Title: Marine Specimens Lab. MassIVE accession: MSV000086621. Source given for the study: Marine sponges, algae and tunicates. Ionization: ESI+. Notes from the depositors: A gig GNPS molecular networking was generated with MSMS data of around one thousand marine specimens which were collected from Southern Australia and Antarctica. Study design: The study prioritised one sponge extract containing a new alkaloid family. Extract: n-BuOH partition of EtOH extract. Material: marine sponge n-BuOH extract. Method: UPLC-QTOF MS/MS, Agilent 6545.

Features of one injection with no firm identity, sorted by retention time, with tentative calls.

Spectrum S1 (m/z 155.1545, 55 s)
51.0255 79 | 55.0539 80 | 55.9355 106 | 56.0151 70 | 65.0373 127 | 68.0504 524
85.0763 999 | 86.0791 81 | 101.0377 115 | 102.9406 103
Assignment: C9H19N2+; most likely C9H18N2 as [M+H]+. No structure assigned.
Peaks:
85.0763 C4H9N2+ (C5H10 lost)
68.0504 C4H6N+ (C5H13N lost)
65.0373 C5H5+ (C4H14N2 lost)
55.0539 C4H7+

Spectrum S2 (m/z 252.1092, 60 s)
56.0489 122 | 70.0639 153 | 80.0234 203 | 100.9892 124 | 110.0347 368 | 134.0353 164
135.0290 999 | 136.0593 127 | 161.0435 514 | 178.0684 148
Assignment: By mass alone: 70.0639 C4H8N+, 56.0489 C3H6N+.

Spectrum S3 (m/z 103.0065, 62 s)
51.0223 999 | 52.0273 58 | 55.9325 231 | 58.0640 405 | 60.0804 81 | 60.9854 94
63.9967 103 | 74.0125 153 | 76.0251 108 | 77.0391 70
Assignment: No annotation.

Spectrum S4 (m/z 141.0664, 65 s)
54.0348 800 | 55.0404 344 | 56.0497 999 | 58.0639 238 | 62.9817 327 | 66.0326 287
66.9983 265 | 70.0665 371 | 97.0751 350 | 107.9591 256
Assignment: Best ion formula, uncertain: C6H9N2O2+.
Peaks:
97.0751 C5H9N2+ (CO2 lost)
70.0665 C4H8N+ (C2HNO2 lost)
66.0326 C4H4N+ (C2H5NO2 lost)
58.0639 C3H8N+ (C3HNO2 lost)
56.0497 C3H6N+ (C3H3NO2 lost)
54.0348 C3H4N+ (C3H5NO2 lost)

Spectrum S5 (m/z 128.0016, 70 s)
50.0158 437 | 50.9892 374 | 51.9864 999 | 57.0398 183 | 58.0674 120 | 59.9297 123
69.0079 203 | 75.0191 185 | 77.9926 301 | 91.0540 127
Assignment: By mass alone: 69.0079 C2HN2O+.

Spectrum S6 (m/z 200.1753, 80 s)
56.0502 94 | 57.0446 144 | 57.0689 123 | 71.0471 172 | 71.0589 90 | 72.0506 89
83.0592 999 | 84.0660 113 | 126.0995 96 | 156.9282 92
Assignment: By mass alone: 71.0589 C3H7N2+, 57.0689 C4H9+, 57.0446 C2H5N2+, 56.0502 C3H6N+. Candidate ion formulas, none certain: C10H22N3O+ (score 0.35, explains 58%).

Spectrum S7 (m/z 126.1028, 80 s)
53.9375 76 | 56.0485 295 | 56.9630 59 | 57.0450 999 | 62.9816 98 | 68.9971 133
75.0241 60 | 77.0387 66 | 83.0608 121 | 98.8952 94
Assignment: C6H12N3+; most likely C6H11N3 as [M+H]+. No structure assigned.
Peaks:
83.0608 C4H7N2+ (C2H5N lost)
57.0450 C2H5N2+ (C4H7N lost)
56.0485 C3H6N+ (C3H6N2 lost)

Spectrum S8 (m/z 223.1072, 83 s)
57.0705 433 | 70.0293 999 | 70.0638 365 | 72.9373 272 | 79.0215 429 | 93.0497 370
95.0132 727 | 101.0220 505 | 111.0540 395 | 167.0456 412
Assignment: Best ion formula, uncertain: C11H15N2O3+.
Peaks:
167.0456 C7H7N2O3+ (C4H8 lost)
111.0540 C5H7N2O+
101.0220 C4H5O3+
95.0132 C5H3O2+
70.0638 C4H8N+
70.0293 C3H4NO+
57.0705 C4H9+

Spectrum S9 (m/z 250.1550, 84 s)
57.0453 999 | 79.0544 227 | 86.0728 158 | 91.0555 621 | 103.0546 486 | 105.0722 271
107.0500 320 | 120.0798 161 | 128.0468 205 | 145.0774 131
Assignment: By mass alone: 107.0500 C7H7O+, 103.0546 C8H7+, 79.0544 C6H7+, 57.0453 C2H5N2+. Candidate ion formulas, none certain: C13H20N3O2+ (score 0.22, explains 73%).

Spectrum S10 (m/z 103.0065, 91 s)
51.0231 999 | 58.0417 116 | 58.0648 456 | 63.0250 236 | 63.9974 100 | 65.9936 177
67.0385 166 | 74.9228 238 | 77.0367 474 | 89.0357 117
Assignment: Not annotated.

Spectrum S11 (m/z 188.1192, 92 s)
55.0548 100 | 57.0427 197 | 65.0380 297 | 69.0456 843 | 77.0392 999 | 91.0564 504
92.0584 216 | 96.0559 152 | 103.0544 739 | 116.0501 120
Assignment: By mass alone: 116.0501 C8H6N+, 103.0544 C8H7+, 77.0392 C6H5+, 69.0456 C3H5N2+, 55.0548 C4H7+. Candidate ion formulas, none certain: C11H14N3+ (score 0.10, explains 60%).

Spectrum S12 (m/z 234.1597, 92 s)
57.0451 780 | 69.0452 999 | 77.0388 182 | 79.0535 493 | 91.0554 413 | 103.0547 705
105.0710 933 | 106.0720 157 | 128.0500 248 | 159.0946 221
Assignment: By mass alone: 103.0547 C8H7+, 77.0388 C6H5+, 69.0452 C3H5N2+, 57.0451 C2H5N2+. Candidate ion formulas, none certain: C13H20N3O+ (score 0.49, explains 72%).

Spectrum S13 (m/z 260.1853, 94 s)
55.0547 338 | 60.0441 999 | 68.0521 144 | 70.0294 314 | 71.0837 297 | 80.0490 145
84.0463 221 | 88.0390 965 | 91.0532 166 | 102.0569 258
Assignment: Best ion formula, uncertain: C13H26NO4+. Likely class: Carboxylic acids and derivatives.
Peaks:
91.0532 C7H7+
88.0390 C3H6NO2+
80.0490 C5H6N+
70.0294 C3H4NO+
60.0441 C2H6NO+
55.0547 C4H7+

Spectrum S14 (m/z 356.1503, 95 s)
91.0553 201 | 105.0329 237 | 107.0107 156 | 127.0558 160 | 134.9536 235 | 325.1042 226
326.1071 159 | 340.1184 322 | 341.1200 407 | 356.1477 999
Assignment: Unassigned.

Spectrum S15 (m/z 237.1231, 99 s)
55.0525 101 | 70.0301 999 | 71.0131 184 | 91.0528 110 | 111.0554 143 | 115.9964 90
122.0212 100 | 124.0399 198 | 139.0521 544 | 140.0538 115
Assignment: Best ion formula, uncertain: C12H17N2O3+.
Peaks:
124.0399 C6H6NO2+
111.0554 C5H7N2O+
91.0528 C7H7+
71.0131 C3H3O2+
70.0301 C3H4NO+

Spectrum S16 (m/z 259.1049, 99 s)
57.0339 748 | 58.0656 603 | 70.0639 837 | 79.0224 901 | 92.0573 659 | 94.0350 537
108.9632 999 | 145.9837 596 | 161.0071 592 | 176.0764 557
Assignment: By mass alone: 70.0639 C4H8N+, 58.0656 C3H8N+, 57.0339 C3H5O+.

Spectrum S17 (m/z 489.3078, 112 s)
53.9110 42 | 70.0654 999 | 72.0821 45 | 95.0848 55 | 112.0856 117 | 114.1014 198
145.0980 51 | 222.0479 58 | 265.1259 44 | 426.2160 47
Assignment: By mass alone: 114.1014 C5H12N3+, 70.0654 C4H8N+.

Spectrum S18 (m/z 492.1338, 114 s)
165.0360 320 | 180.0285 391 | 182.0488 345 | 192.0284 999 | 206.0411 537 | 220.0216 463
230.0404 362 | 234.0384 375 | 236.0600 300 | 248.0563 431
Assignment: No confident match or formula.

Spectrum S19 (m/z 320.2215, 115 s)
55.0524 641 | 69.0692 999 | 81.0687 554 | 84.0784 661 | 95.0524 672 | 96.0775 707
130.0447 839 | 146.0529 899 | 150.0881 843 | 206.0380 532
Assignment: Best ion formula, uncertain: C19H30NO3+. Much of the strong signal is not assigned to this ion.

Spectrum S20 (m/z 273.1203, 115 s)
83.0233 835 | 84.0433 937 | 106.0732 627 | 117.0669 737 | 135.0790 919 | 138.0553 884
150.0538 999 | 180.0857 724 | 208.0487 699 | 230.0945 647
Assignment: By mass alone: 83.0233 C3H3N2O+.

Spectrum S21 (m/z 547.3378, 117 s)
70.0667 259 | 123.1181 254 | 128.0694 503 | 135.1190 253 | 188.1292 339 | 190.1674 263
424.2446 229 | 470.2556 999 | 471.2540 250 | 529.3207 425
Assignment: By mass alone: 123.1181 C9H15+.

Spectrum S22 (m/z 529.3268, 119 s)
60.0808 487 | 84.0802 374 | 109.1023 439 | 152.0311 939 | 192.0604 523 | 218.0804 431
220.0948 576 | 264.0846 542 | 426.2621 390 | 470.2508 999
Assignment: By mass alone: 109.1023 C8H13+, 84.0802 C5H10N+, 60.0808 C3H10N+.

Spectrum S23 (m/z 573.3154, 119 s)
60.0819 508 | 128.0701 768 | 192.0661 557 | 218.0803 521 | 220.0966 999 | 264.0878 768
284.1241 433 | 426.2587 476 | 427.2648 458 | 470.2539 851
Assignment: By mass alone: 60.0819 C3H10N+.

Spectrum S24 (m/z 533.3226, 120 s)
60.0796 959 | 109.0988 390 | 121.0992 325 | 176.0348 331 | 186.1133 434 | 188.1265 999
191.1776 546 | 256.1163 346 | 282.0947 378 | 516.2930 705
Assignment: By mass alone: 60.0796 C3H10N+.

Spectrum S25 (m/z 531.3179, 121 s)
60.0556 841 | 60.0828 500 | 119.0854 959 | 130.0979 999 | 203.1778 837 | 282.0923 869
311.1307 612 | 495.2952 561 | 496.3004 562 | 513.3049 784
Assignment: Mass differences fit 2 H2O to 495.2952. By mass alone: 119.0854 C9H11+.

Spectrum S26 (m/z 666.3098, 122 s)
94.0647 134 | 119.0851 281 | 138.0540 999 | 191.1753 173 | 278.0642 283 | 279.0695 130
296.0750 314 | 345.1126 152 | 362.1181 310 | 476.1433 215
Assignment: No confident match or formula.

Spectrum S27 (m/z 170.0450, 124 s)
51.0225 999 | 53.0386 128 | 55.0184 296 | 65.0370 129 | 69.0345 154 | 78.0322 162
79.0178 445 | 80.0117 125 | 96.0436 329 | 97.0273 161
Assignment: C7H8NO4+; most likely C7H7NO4 as [M+H]+. No structure assigned.
Possible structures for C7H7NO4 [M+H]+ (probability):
5-(formamidomethyl)furan-2-carboxylic acid, O=CNCc1ccc(C(=O)O)o1, p=9%
2-hydroxyimino-1-[5-(hydroxymethyl)furan-2-yl]ethanone, O=C(C=NO)c1ccc(CO)o1, p=6%
none of these, p=85%
Peaks:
97.0273 C5H5O2+ (C2H3NO2 lost)
96.0436 C5H6NO+ (C2H2O3 lost)
80.0117 C4H2NO+ (C3H6O3 lost)
79.0178 C5H3O+ (C2H5NO3 lost)
78.0322 C5H4N+ (C2H4O4 lost)
69.0345 C4H5O+
55.0184 C3H3O+
53.0386 C4H5+
51.0225 C4H3+

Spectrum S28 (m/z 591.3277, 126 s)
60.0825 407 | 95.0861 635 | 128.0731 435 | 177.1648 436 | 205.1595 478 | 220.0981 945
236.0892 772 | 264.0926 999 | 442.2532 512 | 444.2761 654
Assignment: By mass alone: 95.0861 C7H11+.

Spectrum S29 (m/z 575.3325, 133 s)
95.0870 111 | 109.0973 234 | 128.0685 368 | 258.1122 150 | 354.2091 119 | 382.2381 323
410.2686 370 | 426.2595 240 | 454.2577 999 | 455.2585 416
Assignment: No annotation.

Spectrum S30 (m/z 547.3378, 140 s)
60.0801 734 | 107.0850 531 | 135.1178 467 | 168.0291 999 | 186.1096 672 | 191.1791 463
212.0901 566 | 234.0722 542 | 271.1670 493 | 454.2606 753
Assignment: By mass alone: 135.1178 C10H15+, 60.0801 C3H10N+.

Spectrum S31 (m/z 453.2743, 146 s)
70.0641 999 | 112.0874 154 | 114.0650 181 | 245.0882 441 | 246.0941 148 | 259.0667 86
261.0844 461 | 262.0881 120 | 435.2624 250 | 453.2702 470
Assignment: Mass differences fit H2O to 435.2624. By mass alone: 114.0650 C4H8N3O+, 70.0641 C4H8N+.

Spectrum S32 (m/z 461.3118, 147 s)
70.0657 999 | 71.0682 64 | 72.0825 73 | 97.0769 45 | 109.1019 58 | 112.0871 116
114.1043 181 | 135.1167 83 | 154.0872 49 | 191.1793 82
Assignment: By mass alone: 135.1167 C10H15+, 109.1019 C8H13+, 70.0657 C4H8N+.

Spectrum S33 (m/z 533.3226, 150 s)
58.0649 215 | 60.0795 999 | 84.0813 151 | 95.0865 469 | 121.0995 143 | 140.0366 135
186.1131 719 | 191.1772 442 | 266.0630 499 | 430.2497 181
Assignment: By mass alone: 95.0865 C7H11+, 84.0813 C5H10N+, 60.0795 C3H10N+, 58.0649 C3H8N+.

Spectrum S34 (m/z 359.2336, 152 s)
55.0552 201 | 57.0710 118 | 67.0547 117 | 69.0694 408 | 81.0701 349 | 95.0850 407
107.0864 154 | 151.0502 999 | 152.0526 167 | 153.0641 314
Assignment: By mass alone: 107.0864 C8H11+, 81.0701 C6H9+, 69.0694 C5H9+, 67.0547 C5H7+, 57.0710 C4H9+, 55.0552 C4H7+. Candidate ion formulas, none certain: C21H31N2O3+ (score 0.09, explains 85%).
